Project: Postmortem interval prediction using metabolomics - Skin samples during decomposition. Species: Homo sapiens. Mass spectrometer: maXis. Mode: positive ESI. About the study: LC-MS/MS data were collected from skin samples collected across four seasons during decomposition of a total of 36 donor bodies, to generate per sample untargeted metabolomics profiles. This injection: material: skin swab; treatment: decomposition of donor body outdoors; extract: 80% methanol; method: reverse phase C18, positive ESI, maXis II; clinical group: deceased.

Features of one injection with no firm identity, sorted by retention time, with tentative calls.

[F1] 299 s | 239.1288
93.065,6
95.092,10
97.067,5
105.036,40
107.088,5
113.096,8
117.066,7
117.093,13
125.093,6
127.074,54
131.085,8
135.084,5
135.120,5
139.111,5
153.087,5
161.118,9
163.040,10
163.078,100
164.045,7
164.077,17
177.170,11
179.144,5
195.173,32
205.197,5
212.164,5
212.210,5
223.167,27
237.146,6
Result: Tentative composition C13H19O4+. This scan alone may not settle the call. Some main peaks are unassigned, so the spectrum may be mixed.

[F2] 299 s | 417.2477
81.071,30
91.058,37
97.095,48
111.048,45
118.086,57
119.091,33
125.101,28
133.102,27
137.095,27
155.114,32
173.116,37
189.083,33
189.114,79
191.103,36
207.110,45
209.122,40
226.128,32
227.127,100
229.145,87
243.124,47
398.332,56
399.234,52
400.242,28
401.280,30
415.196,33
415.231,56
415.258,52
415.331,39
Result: Tentative composition C21H37O8+.

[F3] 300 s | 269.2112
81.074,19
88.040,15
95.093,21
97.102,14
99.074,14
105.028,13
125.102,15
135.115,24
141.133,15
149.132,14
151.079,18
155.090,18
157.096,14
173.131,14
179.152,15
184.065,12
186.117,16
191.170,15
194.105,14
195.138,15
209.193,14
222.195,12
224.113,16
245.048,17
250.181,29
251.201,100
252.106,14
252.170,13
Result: Tentative composition C16H29O3+.

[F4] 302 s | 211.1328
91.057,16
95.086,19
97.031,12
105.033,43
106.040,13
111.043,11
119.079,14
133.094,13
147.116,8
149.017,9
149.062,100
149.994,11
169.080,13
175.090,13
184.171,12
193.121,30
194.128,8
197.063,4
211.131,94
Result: The ion is C12H19O3+. This scan alone may not settle the call.

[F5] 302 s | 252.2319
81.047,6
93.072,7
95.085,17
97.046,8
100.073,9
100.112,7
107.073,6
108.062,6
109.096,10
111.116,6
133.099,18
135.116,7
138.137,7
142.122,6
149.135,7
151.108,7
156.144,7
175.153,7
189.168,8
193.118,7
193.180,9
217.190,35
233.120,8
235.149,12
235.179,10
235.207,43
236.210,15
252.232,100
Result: Tentative composition C16H30NO+.

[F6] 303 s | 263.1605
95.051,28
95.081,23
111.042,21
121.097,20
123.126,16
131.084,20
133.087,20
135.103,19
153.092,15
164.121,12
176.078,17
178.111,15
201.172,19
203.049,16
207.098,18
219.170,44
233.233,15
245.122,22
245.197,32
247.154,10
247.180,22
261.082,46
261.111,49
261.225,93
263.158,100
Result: Precursor loses CO2 to 219.170, C4H8 to 207.098. No formula scored well. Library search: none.

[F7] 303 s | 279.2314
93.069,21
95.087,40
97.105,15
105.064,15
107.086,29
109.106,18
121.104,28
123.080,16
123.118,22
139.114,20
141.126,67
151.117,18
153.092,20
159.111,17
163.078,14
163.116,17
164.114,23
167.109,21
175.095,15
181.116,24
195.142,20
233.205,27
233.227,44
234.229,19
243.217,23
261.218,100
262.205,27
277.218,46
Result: Precursor loses NH3 to 262.205, CH2O2 to 233.227. Low-mass fragments fit 123.118 C9H15+, 95.087 C7H11+. No formula scored well. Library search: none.

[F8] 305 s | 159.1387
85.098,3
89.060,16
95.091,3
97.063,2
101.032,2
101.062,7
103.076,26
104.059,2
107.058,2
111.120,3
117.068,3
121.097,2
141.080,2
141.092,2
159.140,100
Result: C9H19O2+; most likely C9H18O2 as [M+H]+. No structure assigned. (p = 0.86).
Structure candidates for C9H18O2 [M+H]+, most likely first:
  0.20 Methyl n-octanoate, CCCCCCCC(=O)OC
  0.05 7-methyloctanoic acid, CC(C)CCCCCC(=O)O
  0.05 3,5,5-trimethyl-hexanoic acid, CC(CC(=O)O)CC(C)(C)C
  0.04 Perlargonic acid, CCCCCCCCC(=O)O
  0.66 not listed
Annotated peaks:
  97.063 C6H9O+ loss of C3H10O
  103.076 C5H11O2+ loss of C4H8
  159.140 precursor

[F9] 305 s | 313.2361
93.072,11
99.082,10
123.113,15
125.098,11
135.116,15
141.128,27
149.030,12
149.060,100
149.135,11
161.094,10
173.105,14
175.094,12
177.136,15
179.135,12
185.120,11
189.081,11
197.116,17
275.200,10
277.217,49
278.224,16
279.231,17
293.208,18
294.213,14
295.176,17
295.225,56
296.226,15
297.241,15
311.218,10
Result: Tentative composition C18H33O4+. (p = 0.85).
Annotated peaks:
  99.082 C6H11O+
  125.098 C8H13O+
  135.116 C10H15+
  141.128 C9H17O+
  149.060 C9H9O2+
  197.116 C11H17O3+
  277.217 C18H29O2+ loss of 2 H2O
  295.225 C18H31O3+ loss of H2O

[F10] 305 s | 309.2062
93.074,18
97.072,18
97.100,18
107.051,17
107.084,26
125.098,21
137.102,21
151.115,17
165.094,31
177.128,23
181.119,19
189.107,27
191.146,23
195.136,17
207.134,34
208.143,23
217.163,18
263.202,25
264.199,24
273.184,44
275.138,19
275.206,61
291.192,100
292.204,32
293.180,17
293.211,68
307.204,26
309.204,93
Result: Tentative composition C18H29O4+. Some main peaks are unassigned, so the spectrum may be mixed.

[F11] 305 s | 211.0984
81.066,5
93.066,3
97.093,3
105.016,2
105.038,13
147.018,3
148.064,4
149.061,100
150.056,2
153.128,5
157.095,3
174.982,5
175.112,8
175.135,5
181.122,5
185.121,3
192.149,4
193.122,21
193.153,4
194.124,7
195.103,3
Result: C11H15O4+; most likely C11H14O4 as [M+H]+. No structure assigned. This scan alone may not settle the call. (p = 0.73).
Structure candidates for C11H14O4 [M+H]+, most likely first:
  0.20 2-(2-Hydroxyethoxy)ethyl benzoate, O=C(OCCOCCO)c1ccccc1
  0.04 2-(methoxymethoxy)ethyl benzoate, COCOCCOC(=O)c1ccccc1
  0.76 not listed
Annotated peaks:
  149.061 C9H9O2+ loss of C2H6O2

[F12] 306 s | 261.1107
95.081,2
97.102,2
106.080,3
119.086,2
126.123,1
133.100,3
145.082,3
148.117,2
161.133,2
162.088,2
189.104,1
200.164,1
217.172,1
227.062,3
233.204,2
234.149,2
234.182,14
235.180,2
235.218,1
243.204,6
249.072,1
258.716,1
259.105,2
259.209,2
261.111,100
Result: Tentative composition C13H18NaO4+. Another ion of the same compound would help confirm this.

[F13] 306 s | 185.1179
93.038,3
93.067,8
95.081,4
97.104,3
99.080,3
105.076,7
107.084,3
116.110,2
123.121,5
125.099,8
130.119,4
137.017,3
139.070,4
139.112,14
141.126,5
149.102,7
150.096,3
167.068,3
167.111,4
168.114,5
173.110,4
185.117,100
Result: Tentative composition C10H17O3+.

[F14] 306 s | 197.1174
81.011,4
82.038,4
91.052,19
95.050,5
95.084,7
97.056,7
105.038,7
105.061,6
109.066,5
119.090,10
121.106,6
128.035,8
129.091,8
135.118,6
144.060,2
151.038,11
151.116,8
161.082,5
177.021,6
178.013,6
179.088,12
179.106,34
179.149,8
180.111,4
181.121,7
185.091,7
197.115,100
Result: Precursor loses H2O to 179.106. Low-mass fragments fit 135.118 C10H15+. No formula scored well. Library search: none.

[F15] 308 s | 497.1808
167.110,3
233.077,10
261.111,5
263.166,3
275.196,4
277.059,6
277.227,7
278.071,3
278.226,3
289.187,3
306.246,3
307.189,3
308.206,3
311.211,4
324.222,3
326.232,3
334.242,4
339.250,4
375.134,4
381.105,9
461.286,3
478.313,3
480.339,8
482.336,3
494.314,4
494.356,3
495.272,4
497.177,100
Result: Tentative composition C25H30NaO9+. This scan alone may not settle the call.

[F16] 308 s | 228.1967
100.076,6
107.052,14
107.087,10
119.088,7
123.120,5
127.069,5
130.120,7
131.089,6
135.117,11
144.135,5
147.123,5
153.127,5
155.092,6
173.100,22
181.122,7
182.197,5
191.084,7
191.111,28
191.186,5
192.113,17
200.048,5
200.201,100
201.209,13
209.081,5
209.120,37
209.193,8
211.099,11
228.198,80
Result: Tentative composition C13H26NO2+.

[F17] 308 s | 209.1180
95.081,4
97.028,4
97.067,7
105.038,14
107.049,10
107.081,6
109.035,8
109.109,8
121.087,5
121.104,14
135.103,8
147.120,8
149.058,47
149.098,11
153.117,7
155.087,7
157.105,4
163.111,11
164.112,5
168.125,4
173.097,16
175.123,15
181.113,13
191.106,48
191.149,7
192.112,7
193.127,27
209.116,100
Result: Tentative composition C12H17O3+.

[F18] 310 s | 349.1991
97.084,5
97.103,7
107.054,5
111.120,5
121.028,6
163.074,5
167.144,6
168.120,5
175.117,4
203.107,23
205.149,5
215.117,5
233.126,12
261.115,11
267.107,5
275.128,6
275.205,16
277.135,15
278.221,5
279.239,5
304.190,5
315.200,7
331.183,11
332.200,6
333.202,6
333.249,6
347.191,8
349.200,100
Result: Tentative composition C20H29O5+.

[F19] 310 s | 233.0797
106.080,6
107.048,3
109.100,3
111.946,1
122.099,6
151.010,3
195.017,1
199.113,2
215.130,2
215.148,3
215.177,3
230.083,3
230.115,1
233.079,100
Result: Tentative composition C11H14NaO4+. Another ion of the same compound would help confirm this.
